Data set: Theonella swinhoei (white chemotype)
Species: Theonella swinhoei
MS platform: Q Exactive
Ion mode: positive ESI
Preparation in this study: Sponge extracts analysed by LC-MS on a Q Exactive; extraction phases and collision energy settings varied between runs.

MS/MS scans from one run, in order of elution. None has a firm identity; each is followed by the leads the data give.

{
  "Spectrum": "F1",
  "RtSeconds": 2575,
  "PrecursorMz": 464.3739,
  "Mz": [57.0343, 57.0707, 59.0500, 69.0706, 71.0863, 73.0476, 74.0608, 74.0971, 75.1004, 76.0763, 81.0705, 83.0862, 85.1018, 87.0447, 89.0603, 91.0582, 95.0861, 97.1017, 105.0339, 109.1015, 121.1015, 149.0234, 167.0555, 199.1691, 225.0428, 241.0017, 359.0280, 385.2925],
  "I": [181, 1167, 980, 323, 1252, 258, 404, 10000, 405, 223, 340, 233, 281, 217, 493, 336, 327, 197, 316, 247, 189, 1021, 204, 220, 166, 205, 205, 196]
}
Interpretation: Small ions: 74.0971 C4H12N+, 71.0863 C5H11+, 59.0500 C3H7O+, 57.0707 C4H9+.

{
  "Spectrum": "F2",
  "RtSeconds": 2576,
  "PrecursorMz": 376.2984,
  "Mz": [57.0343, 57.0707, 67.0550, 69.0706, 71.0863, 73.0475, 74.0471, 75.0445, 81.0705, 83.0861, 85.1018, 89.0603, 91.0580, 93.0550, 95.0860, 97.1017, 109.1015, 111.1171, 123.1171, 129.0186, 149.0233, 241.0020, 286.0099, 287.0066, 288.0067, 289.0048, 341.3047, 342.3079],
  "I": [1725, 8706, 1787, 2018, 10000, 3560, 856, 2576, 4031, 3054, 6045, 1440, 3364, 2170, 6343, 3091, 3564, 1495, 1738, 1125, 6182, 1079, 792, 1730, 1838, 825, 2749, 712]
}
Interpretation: Small ions: 123.1171 C9H15+, 111.1171 C8H15+, 109.1015 C8H13+, 97.1017 C7H13+, 95.0860 C7H11+, 93.0550 C3H9O3+, 89.0603 C4H9O2+, 85.1018 C6H13+, 83.0861 C6H11+, 81.0705 C6H9+, 75.0445 C3H7O2+, 71.0863 C5H11+, 69.0706 C5H9+, 67.0550 C5H7+, 57.0707 C4H9+, 57.0343 C3H5O+.

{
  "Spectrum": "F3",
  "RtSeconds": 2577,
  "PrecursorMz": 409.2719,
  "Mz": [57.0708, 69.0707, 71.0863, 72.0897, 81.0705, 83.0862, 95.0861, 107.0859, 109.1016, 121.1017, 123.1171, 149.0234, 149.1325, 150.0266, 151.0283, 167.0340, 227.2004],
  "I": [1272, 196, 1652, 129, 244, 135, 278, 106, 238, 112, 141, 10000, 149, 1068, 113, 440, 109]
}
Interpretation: Small ions: 71.0863 C5H11+.

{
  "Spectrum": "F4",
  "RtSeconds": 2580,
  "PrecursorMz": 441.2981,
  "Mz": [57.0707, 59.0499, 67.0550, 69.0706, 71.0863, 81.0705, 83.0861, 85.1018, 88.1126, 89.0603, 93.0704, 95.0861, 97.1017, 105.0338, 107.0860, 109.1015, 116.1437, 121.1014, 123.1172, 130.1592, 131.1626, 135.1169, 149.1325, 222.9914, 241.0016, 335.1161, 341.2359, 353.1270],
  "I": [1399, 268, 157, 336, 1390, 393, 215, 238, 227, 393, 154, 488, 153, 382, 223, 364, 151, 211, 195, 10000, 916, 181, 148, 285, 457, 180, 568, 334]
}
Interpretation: Small ions: 130.1592 C8H20N+, 71.0863 C5H11+, 57.0707 C4H9+.

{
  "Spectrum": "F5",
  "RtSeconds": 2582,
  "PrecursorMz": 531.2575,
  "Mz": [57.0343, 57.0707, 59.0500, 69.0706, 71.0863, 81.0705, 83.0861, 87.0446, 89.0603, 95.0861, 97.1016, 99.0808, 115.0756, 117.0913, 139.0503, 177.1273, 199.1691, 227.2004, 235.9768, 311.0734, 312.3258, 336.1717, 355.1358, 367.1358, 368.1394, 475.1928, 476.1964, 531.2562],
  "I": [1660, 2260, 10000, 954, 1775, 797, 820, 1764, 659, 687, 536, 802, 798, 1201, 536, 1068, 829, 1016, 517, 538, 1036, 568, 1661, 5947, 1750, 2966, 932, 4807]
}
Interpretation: Small ions: 139.0503 C6H7N2O2+, 117.0913 C6H13O2+, 115.0756 C6H11O2+, 99.0808 C6H11O+, 97.1016 C7H13+, 95.0861 C7H11+, 89.0603 C4H9O2+, 87.0446 C4H7O2+, 83.0861 C6H11+, 81.0705 C6H9+, 71.0863 C5H11+, 69.0706 C5H9+, 59.0500 C3H7O+, 57.0707 C4H9+, 57.0343 C3H5O+.

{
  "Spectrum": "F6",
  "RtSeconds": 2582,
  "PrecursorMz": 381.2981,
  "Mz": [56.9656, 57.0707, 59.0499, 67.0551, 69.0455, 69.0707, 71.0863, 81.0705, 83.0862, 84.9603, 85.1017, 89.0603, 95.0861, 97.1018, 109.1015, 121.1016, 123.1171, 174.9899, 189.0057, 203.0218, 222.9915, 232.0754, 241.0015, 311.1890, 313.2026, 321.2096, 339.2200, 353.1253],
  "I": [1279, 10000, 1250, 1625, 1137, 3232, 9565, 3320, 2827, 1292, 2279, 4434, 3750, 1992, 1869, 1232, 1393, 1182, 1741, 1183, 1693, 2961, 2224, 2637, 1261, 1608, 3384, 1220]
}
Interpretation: Small ions: 123.1171 C9H15+, 121.1016 C9H13+, 109.1015 C8H13+, 97.1018 C7H13+, 95.0861 C7H11+, 89.0603 C4H9O2+, 85.1017 C6H13+, 83.0862 C6H11+, 81.0705 C6H9+, 71.0863 C5H11+, 69.0707 C5H9+, 69.0455 C3H5N2+, 67.0551 C5H7+, 59.0499 C3H7O+, 57.0707 C4H9+. Often a marker: 89.0603 (polyethylene glycol unit); isomers are possible.

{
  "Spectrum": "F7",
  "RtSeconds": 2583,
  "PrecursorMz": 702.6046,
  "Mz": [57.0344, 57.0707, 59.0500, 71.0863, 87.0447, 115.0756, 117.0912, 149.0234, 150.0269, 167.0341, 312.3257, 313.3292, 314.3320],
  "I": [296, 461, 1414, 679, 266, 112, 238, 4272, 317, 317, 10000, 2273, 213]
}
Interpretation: Small ions: 71.0863 C5H11+, 59.0500 C3H7O+.

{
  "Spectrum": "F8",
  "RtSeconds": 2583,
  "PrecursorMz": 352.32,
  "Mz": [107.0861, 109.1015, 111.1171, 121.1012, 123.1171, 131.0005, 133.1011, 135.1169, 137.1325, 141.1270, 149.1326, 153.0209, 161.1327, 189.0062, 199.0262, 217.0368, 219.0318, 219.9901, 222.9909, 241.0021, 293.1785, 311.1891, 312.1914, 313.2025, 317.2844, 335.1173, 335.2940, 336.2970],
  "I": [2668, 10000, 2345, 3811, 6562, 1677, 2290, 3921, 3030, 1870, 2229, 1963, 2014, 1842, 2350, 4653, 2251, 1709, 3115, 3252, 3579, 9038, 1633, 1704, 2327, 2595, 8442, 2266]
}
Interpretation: Small ions: 149.1326 C11H17+, 137.1325 C10H17+, 135.1169 C10H15+, 123.1171 C9H15+, 121.1012 C9H13+, 111.1171 C8H15+, 109.1015 C8H13+, 107.0861 C8H11+.

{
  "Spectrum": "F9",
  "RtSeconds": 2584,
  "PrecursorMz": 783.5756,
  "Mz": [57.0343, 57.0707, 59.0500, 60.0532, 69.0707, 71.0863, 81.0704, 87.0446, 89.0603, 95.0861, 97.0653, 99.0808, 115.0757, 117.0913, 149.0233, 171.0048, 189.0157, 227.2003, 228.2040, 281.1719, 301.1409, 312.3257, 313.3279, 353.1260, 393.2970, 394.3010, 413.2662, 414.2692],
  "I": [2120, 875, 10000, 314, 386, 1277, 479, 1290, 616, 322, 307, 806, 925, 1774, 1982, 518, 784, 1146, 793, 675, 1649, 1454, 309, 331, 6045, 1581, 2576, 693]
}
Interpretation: Small ions: 117.0913 C6H13O2+, 115.0757 C6H11O2+, 99.0808 C6H11O+, 89.0603 C4H9O2+, 87.0446 C4H7O2+, 71.0863 C5H11+, 59.0500 C3H7O+, 57.0343 C3H5O+.

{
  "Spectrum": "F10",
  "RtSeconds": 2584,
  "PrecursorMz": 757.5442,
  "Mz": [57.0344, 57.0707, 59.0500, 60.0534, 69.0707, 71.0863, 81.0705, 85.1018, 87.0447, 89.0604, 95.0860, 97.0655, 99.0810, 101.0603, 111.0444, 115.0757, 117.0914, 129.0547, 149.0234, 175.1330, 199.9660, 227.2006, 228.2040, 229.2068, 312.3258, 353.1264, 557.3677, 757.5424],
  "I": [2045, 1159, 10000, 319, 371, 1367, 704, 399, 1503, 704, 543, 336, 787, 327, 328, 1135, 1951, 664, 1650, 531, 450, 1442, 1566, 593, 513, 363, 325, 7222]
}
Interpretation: Small ions: 129.0547 C6H9O3+, 117.0914 C6H13O2+, 115.0757 C6H11O2+, 99.0810 C6H11O+, 95.0860 C7H11+, 89.0604 C4H9O2+, 87.0447 C4H7O2+, 81.0705 C6H9+, 71.0863 C5H11+, 59.0500 C3H7O+.

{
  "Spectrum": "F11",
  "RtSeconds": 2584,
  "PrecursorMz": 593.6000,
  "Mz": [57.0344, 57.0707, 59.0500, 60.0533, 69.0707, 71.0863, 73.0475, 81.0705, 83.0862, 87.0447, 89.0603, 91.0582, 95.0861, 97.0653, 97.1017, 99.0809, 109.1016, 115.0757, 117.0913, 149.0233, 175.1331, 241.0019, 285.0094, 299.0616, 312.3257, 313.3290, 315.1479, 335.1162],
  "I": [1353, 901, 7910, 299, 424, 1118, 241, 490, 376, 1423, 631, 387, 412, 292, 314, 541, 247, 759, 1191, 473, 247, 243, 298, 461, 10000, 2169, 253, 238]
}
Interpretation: Small ions: 117.0913 C6H13O2+, 115.0757 C6H11O2+, 99.0809 C6H11O+, 89.0603 C4H9O2+, 87.0447 C4H7O2+, 71.0863 C5H11+, 59.0500 C3H7O+, 57.0707 C4H9+.

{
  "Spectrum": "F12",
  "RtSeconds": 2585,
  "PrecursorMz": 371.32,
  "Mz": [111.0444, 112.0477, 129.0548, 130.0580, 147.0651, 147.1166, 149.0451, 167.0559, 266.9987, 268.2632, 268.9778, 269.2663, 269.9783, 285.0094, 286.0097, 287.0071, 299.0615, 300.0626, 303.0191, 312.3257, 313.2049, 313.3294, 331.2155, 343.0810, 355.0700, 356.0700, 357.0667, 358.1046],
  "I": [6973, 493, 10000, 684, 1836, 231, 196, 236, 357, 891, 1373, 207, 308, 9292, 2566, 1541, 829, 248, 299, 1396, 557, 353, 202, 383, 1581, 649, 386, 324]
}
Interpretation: Small ions: 129.0548 C6H9O3+, 111.0444 C6H7O2+.

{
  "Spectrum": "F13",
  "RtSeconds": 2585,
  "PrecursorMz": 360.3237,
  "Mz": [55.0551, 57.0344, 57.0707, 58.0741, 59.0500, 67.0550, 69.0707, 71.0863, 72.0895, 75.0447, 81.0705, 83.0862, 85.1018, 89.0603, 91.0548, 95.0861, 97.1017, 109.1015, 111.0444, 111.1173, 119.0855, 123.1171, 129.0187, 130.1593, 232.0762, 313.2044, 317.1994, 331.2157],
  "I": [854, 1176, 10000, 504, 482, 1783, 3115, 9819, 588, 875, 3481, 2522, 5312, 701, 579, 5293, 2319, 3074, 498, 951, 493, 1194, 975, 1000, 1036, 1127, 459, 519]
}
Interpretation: Small ions: 130.1593 C8H20N+, 129.0187 C5H5O4+, 123.1171 C9H15+, 111.1173 C8H15+, 109.1015 C8H13+, 97.1017 C7H13+, 95.0861 C7H11+, 91.0548 C7H7+, 89.0603 C4H9O2+, 85.1018 C6H13+, 83.0862 C6H11+, 81.0705 C6H9+, 75.0447 C3H7O2+, 71.0863 C5H11+, 69.0707 C5H9+, 67.0550 C5H7+, 57.0707 C4H9+.

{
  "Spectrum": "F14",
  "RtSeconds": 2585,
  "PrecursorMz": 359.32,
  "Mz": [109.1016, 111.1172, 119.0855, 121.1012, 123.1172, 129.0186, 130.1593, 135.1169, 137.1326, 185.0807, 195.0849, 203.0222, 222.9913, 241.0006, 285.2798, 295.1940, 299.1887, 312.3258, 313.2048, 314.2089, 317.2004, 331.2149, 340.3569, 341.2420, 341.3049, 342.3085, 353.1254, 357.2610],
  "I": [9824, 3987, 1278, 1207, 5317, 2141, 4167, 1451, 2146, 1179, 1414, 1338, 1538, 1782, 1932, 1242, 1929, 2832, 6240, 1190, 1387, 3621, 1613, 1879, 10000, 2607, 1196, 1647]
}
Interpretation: Small ions: 137.1326 C10H17+, 135.1169 C10H15+, 130.1593 C8H20N+, 123.1172 C9H15+, 121.1012 C9H13+, 119.0855 C9H11+, 111.1172 C8H15+, 109.1016 C8H13+.

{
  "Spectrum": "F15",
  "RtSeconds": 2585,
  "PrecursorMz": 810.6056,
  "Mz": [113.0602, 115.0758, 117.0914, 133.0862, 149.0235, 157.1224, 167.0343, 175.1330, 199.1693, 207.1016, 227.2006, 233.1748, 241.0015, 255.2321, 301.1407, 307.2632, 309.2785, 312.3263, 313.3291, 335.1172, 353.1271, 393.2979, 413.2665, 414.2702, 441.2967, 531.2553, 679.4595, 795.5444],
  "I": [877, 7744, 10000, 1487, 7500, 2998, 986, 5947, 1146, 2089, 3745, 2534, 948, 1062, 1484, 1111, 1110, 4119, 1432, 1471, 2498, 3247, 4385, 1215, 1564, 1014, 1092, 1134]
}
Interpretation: Small ions: 133.0862 C6H13O3+, 117.0914 C6H13O2+, 115.0758 C6H11O2+, 113.0602 C6H9O2+.

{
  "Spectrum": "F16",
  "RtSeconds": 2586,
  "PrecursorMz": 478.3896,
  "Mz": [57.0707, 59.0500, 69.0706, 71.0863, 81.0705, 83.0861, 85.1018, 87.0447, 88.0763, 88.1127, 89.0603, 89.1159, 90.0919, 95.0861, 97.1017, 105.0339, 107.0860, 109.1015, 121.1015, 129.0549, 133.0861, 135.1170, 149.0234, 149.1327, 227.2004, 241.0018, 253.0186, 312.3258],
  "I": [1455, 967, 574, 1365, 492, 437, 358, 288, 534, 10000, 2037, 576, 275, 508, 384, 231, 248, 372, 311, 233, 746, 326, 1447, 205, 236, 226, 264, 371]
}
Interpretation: Small ions: 133.0861 C6H13O3+, 95.0861 C7H11+, 89.0603 C4H9O2+, 88.1127 C5H14N+, 88.0763 C4H10NO+, 71.0863 C5H11+, 69.0706 C5H9+, 59.0500 C3H7O+. Often a marker: 89.0603 (polyethylene glycol unit); isomers are possible.

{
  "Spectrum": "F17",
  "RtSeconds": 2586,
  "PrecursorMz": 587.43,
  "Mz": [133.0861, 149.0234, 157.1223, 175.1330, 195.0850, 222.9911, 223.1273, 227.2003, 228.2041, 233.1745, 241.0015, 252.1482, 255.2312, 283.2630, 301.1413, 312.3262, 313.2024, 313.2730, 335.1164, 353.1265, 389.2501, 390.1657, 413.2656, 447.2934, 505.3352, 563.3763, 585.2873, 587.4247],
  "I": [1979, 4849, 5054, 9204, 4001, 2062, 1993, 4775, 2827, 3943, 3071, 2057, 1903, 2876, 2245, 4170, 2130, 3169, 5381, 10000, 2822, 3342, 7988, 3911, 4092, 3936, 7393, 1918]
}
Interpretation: Small ions: 133.0861 C6H13O3+. Often a marker: 133.0861 (polyethylene glycol unit); isomers are possible.

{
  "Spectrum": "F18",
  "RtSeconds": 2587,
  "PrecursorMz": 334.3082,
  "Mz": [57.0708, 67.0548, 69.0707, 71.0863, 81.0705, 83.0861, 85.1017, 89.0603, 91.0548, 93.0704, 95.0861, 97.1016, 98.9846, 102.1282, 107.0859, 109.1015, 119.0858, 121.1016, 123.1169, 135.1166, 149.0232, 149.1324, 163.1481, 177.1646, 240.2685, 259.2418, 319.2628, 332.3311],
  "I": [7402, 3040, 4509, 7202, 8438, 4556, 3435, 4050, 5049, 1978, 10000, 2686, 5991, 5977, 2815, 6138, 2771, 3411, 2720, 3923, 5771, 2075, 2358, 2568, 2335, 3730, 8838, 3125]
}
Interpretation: Small ions: 123.1169 C9H15+, 121.1016 C9H13+, 119.0858 C9H11+, 109.1015 C8H13+, 107.0859 C8H11+, 102.1282 C6H16N+, 97.1016 C7H13+, 95.0861 C7H11+, 93.0704 C7H9+, 91.0548 C7H7+, 89.0603 C4H9O2+, 85.1017 C6H13+, 83.0861 C6H11+, 81.0705 C6H9+, 71.0863 C5H11+, 69.0707 C5H9+, 67.0548 C5H7+. Often a marker: 91.0548 (benzyl or tropylium), 89.0603 (polyethylene glycol unit); isomers are possible.

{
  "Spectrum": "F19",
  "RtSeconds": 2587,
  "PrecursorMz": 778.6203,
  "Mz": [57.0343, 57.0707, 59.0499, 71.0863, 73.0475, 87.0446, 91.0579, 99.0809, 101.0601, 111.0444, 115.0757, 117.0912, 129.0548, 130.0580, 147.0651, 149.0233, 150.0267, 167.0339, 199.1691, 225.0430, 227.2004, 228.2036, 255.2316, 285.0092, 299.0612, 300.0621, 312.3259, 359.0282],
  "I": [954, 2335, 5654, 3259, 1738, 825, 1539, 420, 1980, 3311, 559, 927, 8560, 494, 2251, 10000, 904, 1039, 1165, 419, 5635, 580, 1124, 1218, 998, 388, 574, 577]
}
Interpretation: Small ions: 129.0548 C6H9O3+, 117.0912 C6H13O2+, 115.0757 C6H11O2+, 111.0444 C6H7O2+, 101.0601 C5H9O2+, 87.0446 C4H7O2+, 71.0863 C5H11+, 59.0499 C3H7O+, 57.0707 C4H9+, 57.0343 C3H5O+.
